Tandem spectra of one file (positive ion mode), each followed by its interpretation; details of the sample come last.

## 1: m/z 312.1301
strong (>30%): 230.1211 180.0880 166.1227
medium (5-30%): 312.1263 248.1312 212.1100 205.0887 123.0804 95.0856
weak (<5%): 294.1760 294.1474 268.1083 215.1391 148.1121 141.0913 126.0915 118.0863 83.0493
Mass differences fit C5H8O4 to 180.0880. By mass alone: 166.1227 C10H16NO+, 123.0804 C8H11O+, 95.0856 C7H11+. Ranked ion formulas (unconfirmed): C12H26NO4S2+ (score 0.16, explains 89%). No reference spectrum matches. Retention 2.1 min.

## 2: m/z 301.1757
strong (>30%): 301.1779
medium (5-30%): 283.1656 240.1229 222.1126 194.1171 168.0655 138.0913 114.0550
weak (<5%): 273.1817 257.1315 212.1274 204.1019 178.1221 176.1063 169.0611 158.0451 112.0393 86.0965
Mass differences fit H2O to 283.1656. By mass alone: 169.0611 C7H9N2O3+, 168.0655 C8H10NO3+, 158.0451 C6H8NO4+, 138.0913 C8H12NO+, 114.0550 C5H8NO2+, 112.0393 C5H6NO2+, 86.0965 C5H12N+. No confident formula. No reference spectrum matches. Retention 2.0 min.

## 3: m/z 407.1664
strong (>30%): 371.1476 219.1340 [C9H19N2O4+] 156.1020 [C8H14NO2+] 115.0867 [C5H11N2O+]
medium (5-30%): 389.1325 [C16H23NO10+•] 363.1523 361.1389 303.1192 [C12H19N2O7+] 285.1059 267.0983 235.0711 225.0878 [C10H13N2O4+] 183.1138 [C9H15N2O2+] 143.0339 [C6H7O4+] 138.0913 [C8H12NO+] 136.0754 [C8H10NO+] 116.0708 [C5H10NO2+] 84.0811 [C5H10N+]
C16H27N2O10+; most likely C16H26N2O10 as [M+H]+. No structure assigned. Retention 2.3 min.

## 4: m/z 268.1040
strong (>30%): 268.1042 [precursor] 236.0777 [C9H10N5O3+] 180.0879 [C7H10N5O+]
medium (5-30%): 250.0937 [C10H12N5O3+] 208.0825 [C8H10N5O2+] 171.0138 164.0569 [C6H6N5O+] 138.0914 [C8H12NO+]
weak (<5%): 251.1384 250.1290 250.0702 209.1284 196.0830 [C7H10N5O2+] 190.0721 [C8H8N5O+] 176.1097 163.0616 [C7H7N4O+] 152.0565 [C5H6N5O+] 84.0811 [C5H10N+]
C10H14N5O4+; most likely C10H13N5O4 as [M+H]+. No structure assigned. Retention 2.1 min.

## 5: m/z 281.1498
strong (>30%): 281.1506 [precursor] 134.0964 [C9H12N+] 120.0808 [C8H10N+]
medium (5-30%): 263.1033 123.0791
weak (<5%): 263.1359 263.0196 245.0078 237.1604 235.1440 235.1092 221.0931 218.1180 217.0976 175.1120 122.0714 103.0543 84.0810 [C5H10N+]
C14H21N2O4+; most likely C14H20N2O4 as [M+H]+. No structure assigned. A better scan would help confirm this. Retention 1.6 min.
Candidates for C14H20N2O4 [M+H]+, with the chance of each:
- CNC(Cc1ccccc1)C(=O)NC(C(=O)O)C(C)O, p=0.09
- 2-[[4-(dimethylamino)phenyl]methylamino]pentanedioic acid, CN(C)c1ccc(CNC(CCC(=O)O)C(=O)O)cc1, p=0.04
- none of these, p=0.87

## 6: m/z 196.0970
strong (>30%): 196.0964 [precursor] 178.0862 [C10H12NO2+] 90.0631 89.0598 [C4H9O2+]
medium (5-30%): 150.0913 [C9H12NO+] 136.0756 [C8H10NO+] 134.0892 133.0859 96.0444 [C5H6NO+]
weak (<5%): 178.0503 168.1015 [C9H14NO2+] 168.0658 164.0706 154.0866 152.1003 150.0552 108.0742 107.0705
C10H14NO3+; most likely C10H13NO3 as [M+H]+. No structure assigned. Retention 1.7 min.

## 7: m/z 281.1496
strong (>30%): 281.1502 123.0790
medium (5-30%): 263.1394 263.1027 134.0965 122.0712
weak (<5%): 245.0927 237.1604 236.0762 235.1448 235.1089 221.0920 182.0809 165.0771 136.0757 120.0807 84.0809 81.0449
C14H21N2O4+; most likely C14H20N2O4 as [M+H]+. No structure assigned. Retention 2.0 min.

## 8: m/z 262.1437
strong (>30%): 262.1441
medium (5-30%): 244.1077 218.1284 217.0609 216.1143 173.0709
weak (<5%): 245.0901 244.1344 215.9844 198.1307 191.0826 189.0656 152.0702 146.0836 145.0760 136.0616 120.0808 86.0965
Ion formula probably C15H20NO3+. This ion alone may not settle the call. Retention 2.1 min.

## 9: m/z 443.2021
strong (>30%): 443.2050 [precursor] 281.1496 [C14H21N2O4+]
medium (5-30%): 199.1075 [C9H15N2O3+] 147.0915 [C9H11N2+]
weak (<5%): 310.1399 268.1284 257.1137 229.1180 227.1041 217.1176 197.0913 167.0817 154.0863 129.1004 128.0704 [C6H10NO2+] 116.0691 115.0865 84.0796
Ion formula probably C20H31N2O9+. Retention 2.4 min.

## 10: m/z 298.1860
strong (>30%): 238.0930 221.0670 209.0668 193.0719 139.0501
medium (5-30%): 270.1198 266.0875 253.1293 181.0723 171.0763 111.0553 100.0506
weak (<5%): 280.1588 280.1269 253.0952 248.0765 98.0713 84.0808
Ion formula probably C12H28NO7+. A better scan would help confirm this. Some main peaks are unassigned, so the spectrum may be mixed. Retention 2.4 min.

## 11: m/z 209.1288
strong (>30%): 209.1286 [precursor] 103.0390 87.0442 [C4H7O2+]
medium (5-30%): 192.0653 163.0971 121.0648 [C8H9O+] 103.0754 [C5H11O2+] 94.0652 [C6H8N+] 89.0598
weak (<5%): 192.1018 [C11H14NO2+] 191.1199 191.0806 174.0549 146.0600 [C9H8NO+] 138.0913 [C8H12NO+] 136.0757 [C8H10NO+] 107.0703 77.0600 [C3H9O2+]
Ion formula probably C11H17N2O2+. Retention 1.9 min.

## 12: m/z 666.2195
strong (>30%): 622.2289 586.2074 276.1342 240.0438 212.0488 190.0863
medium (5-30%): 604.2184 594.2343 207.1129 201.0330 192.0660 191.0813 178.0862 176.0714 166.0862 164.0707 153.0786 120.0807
Mass differences fit CO2 to 622.2289. By mass alone: 120.0807 C8H10N+. No confident formula. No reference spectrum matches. Retention 1.6 min.

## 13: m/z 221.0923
strong (>30%): 221.0928 [precursor] 175.0867 [C10H11N2O+] 158.0601 [C10H8NO+]
medium (5-30%): 203.0818 [C11H11N2O2+] 179.1064 165.0549 [C9H9O3+] 161.0962 157.0759 [C10H9N2+] 132.0444 [C8H6NO+] 130.0652 [C9H8N+]
weak (<5%): 204.0650 [C11H10NO3+] 203.1079 193.0976 [C10H13N2O2+] 175.1116 137.0595 133.1012 125.0235 90.0552
[M+H]+ of C11H12N2O3; best candidate, uncertain: Oxindolylalanine, NC(CC1C(=O)Nc2ccccc21)C(=O)O. Retention 1.7 min.
Candidates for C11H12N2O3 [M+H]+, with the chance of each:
- Oxindolylalanine, NC(CC1C(=O)Nc2ccccc21)C(=O)O, p=0.61
- O=C(O)C1CC2c3ccccc3NOC2N1, p=0.04
- 2-(3-amino-2-oxo-3,4-dihydro-1H-quinolin-4-yl)acetic acid, NC1C(=O)Nc2ccccc2C1CC(=O)O, p=0.04
- O=C(O)C1CC2(O)c3ccccc3NC2N1, p=0.03
- none of these, p=0.28

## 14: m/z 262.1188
strong (>30%): 262.1160 [precursor] 244.1077 [C13H14N3O2+] 218.1282 [C12H16N3O+] 216.1142 173.0709 [C10H9N2O+]
medium (5-30%): 244.1343 217.0609 [C11H9N2O3+] 215.9840 198.1308 191.0818 [C10H11N2O2+] 189.0654 [C10H9N2O2+] 145.0760 [C9H9N2+]
weak (<5%): 245.0938 227.0918 152.0703 [C8H10NO2+] 146.0837 120.0807 [C8H10N+] 97.0760 [C5H9N2+]
C13H16N3O3+; most likely C13H15N3O3 as [M+H]+. No structure assigned. Retention 2.1 min.

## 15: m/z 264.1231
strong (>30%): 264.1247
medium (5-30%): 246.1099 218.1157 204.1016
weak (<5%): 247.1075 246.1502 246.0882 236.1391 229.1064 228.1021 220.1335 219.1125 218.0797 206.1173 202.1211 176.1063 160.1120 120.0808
Mass differences fit 2 H2O to 228.1021, CO2 to 220.1335, C2H4O2 to 204.1016. By mass alone: 160.1120 C11H14N+, 120.0808 C8H10N+. No confident formula. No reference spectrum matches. Retention 2.1 min.

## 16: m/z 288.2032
strong (>30%): 288.2032 [precursor] 175.1192 [C6H15N4O2+] 86.0966 [C5H12N+]
medium (5-30%): 271.1766 [C12H23N4O3+] 244.1462 229.1551 [C11H21N2O3+] 228.1719 213.1604 [C11H21N2O2+] 211.0720 185.1651 [C10H21N2O+] 175.1071 [C7H15N2O3+] 158.0925 [C6H12N3O2+] 112.0868 [C5H10N3+]
weak (<5%): 242.1184 171.1494 [C9H19N2O+] 157.1083 [C6H13N4O+] 136.0393 [C7H6NO2+] 116.0707 [C5H10NO2+]
Likely isoleucylarginine, CCC(C)C(N)C(=O)NC(CCCN=C(N)N)C(=O)O or a close isomer (C12H25N5O3, [M+H]+). Retention 1.7 min.
Candidates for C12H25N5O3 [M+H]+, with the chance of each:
- LR dipeptide, CC(C)CC(N)C(=O)NC(CCCN=C(N)N)C(=O)O, p=0.24
- isoleucylarginine, CCC(C)C(N)C(=O)NC(CCCN=C(N)N)C(=O)O, p=0.13
- none of these, p=0.63

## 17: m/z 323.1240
strong (>30%): 323.1255 [precursor]
medium (5-30%): 305.1511 305.1136 [C15H17N2O5+] 261.1240 [C14H17N2O3+] 225.1120 [C12H17O4+] 193.0853 [C11H13O3+] 175.0751 [C11H11O2+] 155.0702 [C8H11O3+] 147.0803 [C10H11O+] 135.0801 [C9H11O+] 125.0596 [C7H9O2+] 111.0441 [C6H7O2+] 109.0647 [C7H9O+] 107.0492 [C7H7O+] 99.0440 [C5H7O2+] 95.0491 [C6H7O+] 85.0286 [C4H5O2+] 81.0336 [C5H5O+]
Ion formula probably C15H19N2O6+. A better scan would help confirm this. Retention 2.0 min.
Candidates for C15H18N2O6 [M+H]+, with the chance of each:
- Dietziamide B, CC=C1NC(=O)C(C(C2=C(O)C(=CC)NC2=O)C(O)CO)=C1O, p=0.11
- O=C(O)C1=NC(C(=O)O)CC(C=CN2CCCCC2C(=O)O)=C1 (in silico), p=0.08
- none of these, p=0.81

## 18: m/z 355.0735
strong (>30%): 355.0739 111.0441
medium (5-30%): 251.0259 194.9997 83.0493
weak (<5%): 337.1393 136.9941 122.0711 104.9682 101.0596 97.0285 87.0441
Ranked ion formulas (unconfirmed): C19H16O5P+ (score 0.83, explains 82%); C20H16ClO4+ (score 0.10, explains 82%). If right, neutral C19H15O5P, [M+H]+. Under C19H16O5P+: peaks explained: 111.0441 C6H7O2+, 83.0493 C5H7O+. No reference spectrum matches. Retention 2.3 min.

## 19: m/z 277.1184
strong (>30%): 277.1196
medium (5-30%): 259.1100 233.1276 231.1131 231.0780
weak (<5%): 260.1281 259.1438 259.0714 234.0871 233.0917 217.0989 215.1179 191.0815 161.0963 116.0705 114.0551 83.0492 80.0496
Composition C14H17N2O4+; not identified further. A better scan would help confirm this. Retention 2.3 min.

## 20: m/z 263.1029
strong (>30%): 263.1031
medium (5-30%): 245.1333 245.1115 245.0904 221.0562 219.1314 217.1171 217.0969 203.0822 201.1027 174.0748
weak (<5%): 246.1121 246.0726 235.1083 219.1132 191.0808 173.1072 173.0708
Ion formula probably C13H15N2O4+. Retention 2.2 min.

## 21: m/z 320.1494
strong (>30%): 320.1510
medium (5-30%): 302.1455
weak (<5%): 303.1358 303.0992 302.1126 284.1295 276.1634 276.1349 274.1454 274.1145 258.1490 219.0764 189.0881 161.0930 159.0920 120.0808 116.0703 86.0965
Composition C17H22NO5+; not identified further. A better scan would help confirm this. Retention 2.4 min.

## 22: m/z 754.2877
strong (>30%): 276.1078 [C11H18NO7+] 186.0761 [C8H12NO4+] 168.0655 [C8H10NO3+] 138.0549 [C7H8NO2+] 126.0549 [C6H8NO2+]
medium (5-30%): 479.1870 [C19H31N2O12+] 204.0867 [C8H14NO5+] 144.0655 [C6H10NO3+] 84.0445 [C4H6NO+]
weak (<5%): 294.1174 [C11H20NO8+] 127.0390 109.0282 98.0601 [C5H8NO+] 96.0444
[M+H-H2O]+ of C30H49N3O20; a weak lead is CC(=O)NC1C(OC2C(CO)OC(O)C(NC(C)=O)C2OC(C)C(=O)O)OC(CO)C(OC2OC(CO)C(O)C(OC(C)C(=O)O)C2NC(C)=O)C1O or something close to it. Retention 2.3 min.
Candidates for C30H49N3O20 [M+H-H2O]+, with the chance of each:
- CC(=O)NC1C(OC2C(CO)OC(O)C(NC(C)=O)C2OC(C)C(=O)O)OC(CO)C(OC2OC(CO)C(O)C(OC(C)C(=O)O)C2NC(C)=O)C1O, p=0.23
- none of these, p=0.77

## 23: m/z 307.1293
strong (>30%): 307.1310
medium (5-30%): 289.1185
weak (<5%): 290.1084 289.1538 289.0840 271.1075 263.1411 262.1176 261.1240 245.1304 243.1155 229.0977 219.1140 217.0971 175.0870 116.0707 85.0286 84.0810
Mass differences fit H2O to 289.1185, 2 H2O to 271.1075, CH2O2 to 261.1240, C5H8O4 to 175.0870. Ranked ion formulas (unconfirmed): C15H19N2O5+ (score 0.93, explains 59%). If right, neutral C15H18N2O5, [M+H]+. Under C15H19N2O5+: fragments: 289.1185 C15H17N2O4+, 271.1075 C15H15N2O3+, 261.1240 C14H17N2O3+, 229.0977 C13H13N2O2+, 217.0971 C12H13N2O2+, 175.0870 C10H11N2O+, 116.0707 C5H10NO2+, 85.0286 C4H5O2+, 84.0810 C5H10N+. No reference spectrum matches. Retention 1.9 min.

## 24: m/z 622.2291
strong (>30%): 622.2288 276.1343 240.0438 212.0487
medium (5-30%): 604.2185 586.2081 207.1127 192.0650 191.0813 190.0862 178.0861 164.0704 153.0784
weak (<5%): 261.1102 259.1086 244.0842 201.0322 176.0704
Mass differences fit H2O to 604.2185, 2 H2O to 586.2081. No confident formula. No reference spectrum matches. Retention 2.0 min.

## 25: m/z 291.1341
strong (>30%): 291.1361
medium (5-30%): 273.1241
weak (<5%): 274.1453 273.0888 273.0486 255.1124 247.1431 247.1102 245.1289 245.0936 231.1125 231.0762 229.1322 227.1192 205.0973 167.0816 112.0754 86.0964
Mass differences fit H2O to 273.1241, 2 H2O to 255.1124, CO2 to 247.1431, CH2O2 to 245.1289. Ranked ion formulas (unconfirmed): C15H19N2O4+ (score 0.84, explains 54%). If right, neutral C15H18N2O4, [M+H]+. Under C15H19N2O4+: assigned ions: 273.1241 C15H17N2O3+, 255.1124 C15H15N2O2+, 247.1431 C14H19N2O2+, 245.1289 C14H17N2O2+, 231.1125 C13H15N2O2+, 231.0762 C12H11N2O3+, 205.0973 C11H13N2O2+, 167.0816 C8H11N2O2+, 112.0754 C6H10NO+, 86.0964 C5H12N+. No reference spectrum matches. Retention 2.3 min.

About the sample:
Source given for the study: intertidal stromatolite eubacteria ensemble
Mass spectrometer: Q Exactive
Study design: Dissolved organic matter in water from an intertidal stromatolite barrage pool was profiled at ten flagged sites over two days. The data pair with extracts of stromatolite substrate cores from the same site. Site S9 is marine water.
Run details: material: pool water (dissolved organic matter); method: C18 reverse phase, positive ESI, Q Exactive; extract: methanol (100%); site: S10; setting: stromatolite barrage pool
Study: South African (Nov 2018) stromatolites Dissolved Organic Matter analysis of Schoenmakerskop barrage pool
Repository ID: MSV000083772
